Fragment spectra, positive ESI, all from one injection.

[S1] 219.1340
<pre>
- [60.0448, 861] "C2H6NO+"
- [72.0810, 312] "C4H10N+"
- [74.0602, 237] "C3H8NO+"
- [86.0964, 601] "C5H12N+"
- [90.0549, 999] "C3H8NO2+"
- [132.1020, 689] "C6H14NO2+"
- [173.1285, 405] "C8H17N2O2+"
- [184.0969, 218] "C9H14NO3+"
- [202.1076, 328] "C9H16NO4+"
- [219.1338, 154] "precursor"
</pre>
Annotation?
Tentatively Serylleucine, CC(C)CC(NC(=O)C(N)CO)C(=O)O or a related isomer (C9H18N2O4, [M+H]+). Likely class: Carboxylic acids and derivatives. Confidence 0.64. Retention time: 0.7 min.
Possible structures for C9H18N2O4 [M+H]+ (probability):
  Serylleucine, CC(C)CC(NC(=O)C(N)CO)C(=O)O: 20%
  Ser-Ile, CCC(C)C(NC(=O)C(N)CO)C(=O)O: 19%
  other: 61%

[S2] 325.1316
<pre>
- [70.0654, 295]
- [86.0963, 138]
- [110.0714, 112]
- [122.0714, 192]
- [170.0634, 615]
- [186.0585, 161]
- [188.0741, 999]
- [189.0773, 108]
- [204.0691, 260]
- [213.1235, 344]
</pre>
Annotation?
Small ions: 86.0963 C5H12N+, 70.0654 C4H8N+. No confident formula. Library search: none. Retention time: 0.8 min.

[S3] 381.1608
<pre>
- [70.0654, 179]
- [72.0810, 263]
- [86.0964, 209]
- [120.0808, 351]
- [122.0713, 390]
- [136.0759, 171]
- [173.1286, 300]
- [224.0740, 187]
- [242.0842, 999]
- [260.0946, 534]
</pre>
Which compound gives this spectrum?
Small ions: 120.0808 C8H10N+, 86.0964 C5H12N+, 72.0810 C4H10N+, 70.0654 C4H8N+. No confident formula. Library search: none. Retention time: 1.3 min.

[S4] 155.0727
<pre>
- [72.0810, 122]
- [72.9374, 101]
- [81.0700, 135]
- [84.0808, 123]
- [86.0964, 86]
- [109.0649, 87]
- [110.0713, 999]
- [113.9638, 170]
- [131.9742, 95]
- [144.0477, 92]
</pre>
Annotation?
No confident formula. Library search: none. Retention time: 1.0 min.

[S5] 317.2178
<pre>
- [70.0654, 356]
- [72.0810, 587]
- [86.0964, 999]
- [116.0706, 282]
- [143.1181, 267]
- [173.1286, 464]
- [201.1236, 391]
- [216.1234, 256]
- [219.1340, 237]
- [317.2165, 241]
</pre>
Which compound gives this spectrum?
Small ions: 116.0706 C5H10NO2+, 86.0964 C5H12N+, 72.0810 C4H10N+, 70.0654 C4H8N+. Candidate ion formulas, none certain: C14H29N4O4+ 0.16. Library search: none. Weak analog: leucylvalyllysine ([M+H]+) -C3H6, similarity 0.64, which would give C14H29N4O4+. Retention time: 1.4 min.

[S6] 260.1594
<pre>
- [84.0808, 432] "C5H10N+"
- [86.0964, 800] "C5H12N+"
- [109.1012, 933] "C8H13+"
- [129.1023, 400] "C6H13N2O+"
- [130.0864, 349] "C6H12NO2+"
- [147.1129, 489] "C6H15N2O2+"
- [159.0764, 481] "C6H11N2O3+"
- [182.0636, 413]
- [224.0738, 300]
- [242.0842, 999]
</pre>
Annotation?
Ion formula probably C11H22N3O4+. Confidence 0.50. Retention time: 1.5 min.

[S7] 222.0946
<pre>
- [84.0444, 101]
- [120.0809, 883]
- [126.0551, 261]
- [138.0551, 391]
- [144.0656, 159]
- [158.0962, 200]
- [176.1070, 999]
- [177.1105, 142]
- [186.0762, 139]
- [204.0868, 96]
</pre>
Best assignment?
Small ions: 158.0962 C11H12N+, 120.0809 C8H10N+, 84.0444 C4H6NO+. No confident formula. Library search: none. Retention time: 0.7 min.

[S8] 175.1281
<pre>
- [60.0560, 123]
- [70.0654, 284] "C4H8N+"
- [75.0265, 999] "C3H7S+"
- [86.0965, 72] "C5H12N+"
- [110.0714, 72]
- [113.0710, 131]
- [115.0868, 54]
- [116.0707, 131]
- [159.0764, 216]
- [175.1281, 304] "precursor"
</pre>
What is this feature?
Ion formula probably C8H19N2S+. Confidence 0.72. Retention time: 1.6 min.

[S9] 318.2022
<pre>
- [72.0810, 722] "C4H10N+"
- [74.0602, 251] "C3H8NO+"
- [86.0964, 548] "C5H12N+"
- [110.0714, 999] "C5H8N3+"
- [128.1071, 272] "C7H14NO+"
- [130.0864, 242] "C6H12NO2+"
- [143.1181, 293] "C7H15N2O+"
- [173.1285, 819] "C8H17N2O2+"
- [201.1237, 544] "C9H17N2O3+"
- [219.1339, 291] "C9H19N2O4+"
</pre>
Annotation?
Ion C14H28N3O5+, likely [M+H]+ of C14H27N3O5; structure open. Confidence 0.79. Retention time: 1.3 min.
Possible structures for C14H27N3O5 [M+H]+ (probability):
  Ser-Ile-Val, CCC(C)C(NC(=O)C(N)CO)C(=O)NC(C(=O)O)C(C)C: 23%
  Val-Ser-Leu, CC(C)CC(NC(=O)C(CO)NC(=O)C(N)C(C)C)C(=O)O: 6%
  Ser-Leu-Val, CC(C)CC(NC(=O)C(N)CO)C(=O)NC(C(=O)O)C(C)C: 5%
  Val-Ser-Ile, CCC(C)C(NC(=O)C(CO)NC(=O)C(N)C(C)C)C(=O)O: 4%
  other: 62%

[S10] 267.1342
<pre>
- [72.0810, 245] "C4H10N+"
- [74.0603, 903] "C3H8NO+"
- [84.0444, 168] "C4H6NO+"
- [84.0808, 193] "C5H10N+"
- [86.0965, 224] "C5H12N+"
- [110.0714, 999]
- [120.0809, 556] "C8H10N+"
- [156.0768, 241]
- [166.0863, 488] "C9H12NO2+"
- [250.1434, 246]
</pre>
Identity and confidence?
Likely H-Thr-Phe-OH, CC(O)C(N)C(=O)NC(Cc1ccccc1)C(=O)O or a close isomer (C13H18N2O4, [M+H]+). Likely class: Carboxylic acids and derivatives. Confidence 0.83. Retention time: 1.5 min.
Possible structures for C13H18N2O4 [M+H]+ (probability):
  H-Thr-Phe-OH, CC(O)C(N)C(=O)NC(Cc1ccccc1)C(=O)O: 83%
  other: 17%

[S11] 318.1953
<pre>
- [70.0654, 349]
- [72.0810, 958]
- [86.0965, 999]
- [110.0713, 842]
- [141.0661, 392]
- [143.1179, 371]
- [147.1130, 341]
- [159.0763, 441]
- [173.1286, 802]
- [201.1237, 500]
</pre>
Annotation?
Small ions: 86.0965 C5H12N+, 72.0810 C4H10N+, 70.0654 C4H8N+. No confident formula. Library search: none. Retention time: 1.4 min.

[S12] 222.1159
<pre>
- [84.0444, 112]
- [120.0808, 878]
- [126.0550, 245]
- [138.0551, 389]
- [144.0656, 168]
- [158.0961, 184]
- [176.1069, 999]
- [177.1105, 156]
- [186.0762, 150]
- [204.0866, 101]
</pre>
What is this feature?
No confident formula. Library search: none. Retention time: 0.7 min.

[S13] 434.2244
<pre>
- [70.0654, 386] "C4H8N+"
- [72.0810, 187] "C4H10N+"
- [86.0964, 286] "C5H12N+"
- [112.0869, 159] "C5H10N3+"
- [232.1186, 110]
- [272.1713, 157] "C11H22N5O3+"
- [314.1812, 123]
- [337.1717, 166] "C12H25N4O7+"
- [398.2033, 143] "C17H28N5O6+"
- [434.2261, 999] "precursor"
</pre>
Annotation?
Ion C17H32N5O8+, likely [M+H]+ of C17H31N5O8; structure open. Likely class: Carboxylic acids and derivatives. Confidence 0.87. Retention time: 0.9 min.
Possible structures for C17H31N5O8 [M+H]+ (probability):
  N=C(N)NCCCC(NCC(=O)C(O)C(O)C(O)CO)C(=O)N1CCCC1C(=O)O (in silico): 15%
  other: 85%

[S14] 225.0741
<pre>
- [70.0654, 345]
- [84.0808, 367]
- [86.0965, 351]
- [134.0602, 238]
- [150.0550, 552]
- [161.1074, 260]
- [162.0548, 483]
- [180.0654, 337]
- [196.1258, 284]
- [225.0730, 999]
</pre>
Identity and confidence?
Small ions: 70.0654 C4H8N+. No confident formula. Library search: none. Retention time: 1.6 min.

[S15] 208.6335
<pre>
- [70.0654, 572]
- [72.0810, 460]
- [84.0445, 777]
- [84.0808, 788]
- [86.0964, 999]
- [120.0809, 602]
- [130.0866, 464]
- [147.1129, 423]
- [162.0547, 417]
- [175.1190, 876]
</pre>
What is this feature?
No confident formula. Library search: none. Retention time: 1.5 min.

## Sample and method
Sample origin: Mus musculus
Mass spectrometer: Q-Exactive
Preparation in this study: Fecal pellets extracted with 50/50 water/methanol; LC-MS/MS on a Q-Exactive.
Sample: latitude and longitude as deposited: 32.84 N, 117.26 W; material: feces; dose: 4 weeks; medium: high-fat diet; extract: 50/50 water/methanol; time: collection 9; cage: 10; treatment: intermittent hypoxia (IHH); setting: In chamber; genotype: LDLR knockout
Data set: Mouse Fecal Metabolites
MassIVE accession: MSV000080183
